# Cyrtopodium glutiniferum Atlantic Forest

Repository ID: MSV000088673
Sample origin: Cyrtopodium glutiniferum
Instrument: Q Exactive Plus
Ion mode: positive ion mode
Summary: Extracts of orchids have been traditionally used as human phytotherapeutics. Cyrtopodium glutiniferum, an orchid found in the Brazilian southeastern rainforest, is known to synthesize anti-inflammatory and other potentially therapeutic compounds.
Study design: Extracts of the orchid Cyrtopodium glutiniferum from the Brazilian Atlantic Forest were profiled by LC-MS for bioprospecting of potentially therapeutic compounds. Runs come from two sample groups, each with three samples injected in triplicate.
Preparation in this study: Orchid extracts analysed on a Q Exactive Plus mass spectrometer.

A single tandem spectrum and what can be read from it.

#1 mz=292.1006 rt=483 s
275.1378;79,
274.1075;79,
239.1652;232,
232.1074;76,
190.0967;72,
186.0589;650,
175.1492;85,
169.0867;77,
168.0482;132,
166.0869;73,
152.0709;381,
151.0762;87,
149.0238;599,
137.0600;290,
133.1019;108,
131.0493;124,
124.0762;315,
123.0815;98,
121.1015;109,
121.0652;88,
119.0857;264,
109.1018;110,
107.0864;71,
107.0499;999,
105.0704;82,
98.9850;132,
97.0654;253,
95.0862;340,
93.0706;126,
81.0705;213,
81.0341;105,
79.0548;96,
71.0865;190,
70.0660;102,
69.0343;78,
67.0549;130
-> Ion C15H18NO3S+, likely [M+H]+ of C15H17NO3S; structure open. (p = 0.82).
Annotated peaks: 67.0549 C5H7+; 69.0343 C4H5O+; 70.0660 C4H8N+; 71.0865 C5H11+; 79.0548 C6H7+; 81.0341 C5H5O+; 81.0705 C6H9+; 93.0706 C7H9+; 95.0862 C7H11+; 97.0654 C6H9O+; 105.0704 C8H9+; 107.0499 C7H7O+; 107.0864 C8H11+; 109.1018 C8H13+; 119.0857 C9H11+; 121.0652 C8H9O+; 121.1015 C9H13+; 123.0815 C8H11O+; 124.0762 C7H10NO+; 131.0493 C9H7O+; 133.1019 C10H13+; 137.0600 C8H9O2+; 149.0238 C8H5O3+; 151.0762 C9H11O2+; 152.0709 C8H10NO2+; 166.0869 C9H12NO2+; 168.0482 C8H10NOS+; 169.0867 C9H13O3+; 186.0589 C8H12NO2S+
